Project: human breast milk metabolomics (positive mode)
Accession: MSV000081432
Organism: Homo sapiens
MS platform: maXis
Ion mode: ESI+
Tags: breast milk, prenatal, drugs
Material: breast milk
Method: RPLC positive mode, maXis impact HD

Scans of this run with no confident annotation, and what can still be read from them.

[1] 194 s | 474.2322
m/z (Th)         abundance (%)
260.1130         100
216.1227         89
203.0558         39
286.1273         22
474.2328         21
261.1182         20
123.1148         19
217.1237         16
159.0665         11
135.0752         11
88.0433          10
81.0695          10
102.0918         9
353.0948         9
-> Ranked ion formulas (unconfirmed): C20H37NNaO10+ 0.09. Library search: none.

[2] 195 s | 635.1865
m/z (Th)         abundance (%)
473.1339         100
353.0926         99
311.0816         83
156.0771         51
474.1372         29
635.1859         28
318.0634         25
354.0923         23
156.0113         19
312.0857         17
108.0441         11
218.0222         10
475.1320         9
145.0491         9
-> [M+H]+ of C24H34N4O14S; probably COc1cc(NS(=O)(=O)c2ccc(NC3OC(CO)C(OC4OC(CO)C(O)C(O)C4O)C(O)C3O)cc2)nc(OC)n1 or a near isomer.
Peaks:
  635.1859: C24H35N4O14S+ precursor
  311.0816: C12H15N4O4S+
  156.0771: C6H10N3O2+
  156.0113: C6H6NO2S+
  145.0491: C6H9O4+
  108.0441: C6H6NO+
Structure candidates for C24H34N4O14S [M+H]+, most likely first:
  0.74 COc1cc(NS(=O)(=O)c2ccc(NC3OC(CO)C(OC4OC(CO)C(O)C(O)C4O)C(O)C3O)cc2)nc(OC)n1
  0.26 other

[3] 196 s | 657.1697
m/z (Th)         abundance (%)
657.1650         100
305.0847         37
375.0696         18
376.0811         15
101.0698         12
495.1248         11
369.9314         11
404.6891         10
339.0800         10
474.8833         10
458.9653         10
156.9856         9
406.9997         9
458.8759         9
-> Tentatively COc1cc(NS(=O)(=O)c2ccc(NC3OC(CO)C(OC4OC(CO)C(O)C(O)C4O)C(O)C3O)cc2)nc(OC)n1 or a related isomer (C24H34N4O14S, [M+Na]+). This ion alone may not settle the call.
Peaks:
  657.1650: C24H34N4NaO14S+ precursor
  369.9314: C6H5NNaO14S+
  156.9856: C2H2N2NaO5+
  101.0698: C4H9N2O+

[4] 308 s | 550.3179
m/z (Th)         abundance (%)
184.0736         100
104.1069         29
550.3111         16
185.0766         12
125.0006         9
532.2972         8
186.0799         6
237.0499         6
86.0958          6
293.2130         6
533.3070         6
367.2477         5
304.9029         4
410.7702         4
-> Best ion formula, uncertain: C26H49NO9P+. This scan alone may not settle the call.
Peaks:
  550.3111: C26H49NO9P+ precursor
  367.2477: C21H35O5+
  293.2130: C18H29O3+
  184.0736: C5H15NO4P+
  125.0006: C2H6O4P+
  104.1069: C5H14NO+
  86.0958: C5H12N+

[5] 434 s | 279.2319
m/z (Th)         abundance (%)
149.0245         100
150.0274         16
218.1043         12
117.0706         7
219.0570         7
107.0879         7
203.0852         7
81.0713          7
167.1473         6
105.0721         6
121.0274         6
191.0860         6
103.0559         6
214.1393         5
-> Best ion formula, uncertain: C18H31O2+. This scan alone may not settle the call. Much of the strong signal is not assigned to this ion.

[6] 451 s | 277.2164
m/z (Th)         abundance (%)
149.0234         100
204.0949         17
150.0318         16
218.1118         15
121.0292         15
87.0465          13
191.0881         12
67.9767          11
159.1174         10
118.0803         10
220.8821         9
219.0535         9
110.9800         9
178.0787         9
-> The ion is C18H29O2+. This scan alone may not settle the call. Much of the strong signal is not assigned to this ion.

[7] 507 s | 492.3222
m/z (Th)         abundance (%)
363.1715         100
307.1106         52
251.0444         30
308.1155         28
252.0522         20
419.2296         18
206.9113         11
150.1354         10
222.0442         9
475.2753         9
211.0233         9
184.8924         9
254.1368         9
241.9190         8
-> Best ion formula, uncertain: C30H42N3O3+.
Peaks:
  419.2296: C26H31N2O3+ (loss of C4H11N)
  363.1715: C22H23N2O3+
  307.1106: C18H15N2O3+

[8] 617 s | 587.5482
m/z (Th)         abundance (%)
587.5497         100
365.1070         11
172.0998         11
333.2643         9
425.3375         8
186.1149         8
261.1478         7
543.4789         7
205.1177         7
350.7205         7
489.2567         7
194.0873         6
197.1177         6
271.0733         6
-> The ion is C36H72N2NaO2+. This ion alone may not settle the call.

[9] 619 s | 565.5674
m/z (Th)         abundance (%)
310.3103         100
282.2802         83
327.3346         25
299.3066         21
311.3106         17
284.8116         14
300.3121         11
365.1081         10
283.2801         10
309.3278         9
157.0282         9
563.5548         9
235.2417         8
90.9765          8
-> Best ion formula, uncertain: C36H73N2O2+.
Peaks:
  327.3346: C20H43N2O+
  310.3103: C20H40NO+
  309.3278: C20H41N2+
  299.3066: C18H39N2O+
  282.2802: C18H36NO+
  235.2417: C17H31+
Structure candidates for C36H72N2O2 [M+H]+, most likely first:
  0.39 N-[2-(hexadecanoylamino)ethyl]octadecanamide, CCCCCCCCCCCCCCCCCC(=O)NCCNC(=O)CCCCCCCCCCCCCCC
  0.06 N-[4-(hexadecanoylamino)butyl]hexadecanamide, CCCCCCCCCCCCCCCC(=O)NCCCCNC(=O)CCCCCCCCCCCCCCC
  0.55 other

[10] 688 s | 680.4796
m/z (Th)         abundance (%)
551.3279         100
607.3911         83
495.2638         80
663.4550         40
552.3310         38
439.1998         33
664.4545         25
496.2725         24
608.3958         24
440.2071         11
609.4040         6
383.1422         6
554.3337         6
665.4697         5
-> Best ion formula, uncertain: C42H67NO4P+. Likely class: Organic phosphoric acids and derivatives.
Peaks:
  664.4545: C41H63NO4P+ (loss of CH4)
  663.4550: C42H64O4P+ (loss of NH3)
  609.4040: C38H58O4P+ (loss of C4H9N)
  607.3911: C38H56O4P+ (loss of C4H11N)
  551.3279: C34H48O4P+
  495.2638: C30H40O4P+
  439.1998: C26H32O4P+
  383.1422: C22H24O4P+

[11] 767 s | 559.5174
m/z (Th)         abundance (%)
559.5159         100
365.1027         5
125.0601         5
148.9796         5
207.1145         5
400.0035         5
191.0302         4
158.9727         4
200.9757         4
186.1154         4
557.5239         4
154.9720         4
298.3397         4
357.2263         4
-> Best ion formula, uncertain: C34H68N2NaO2+. This ion alone may not settle the call.
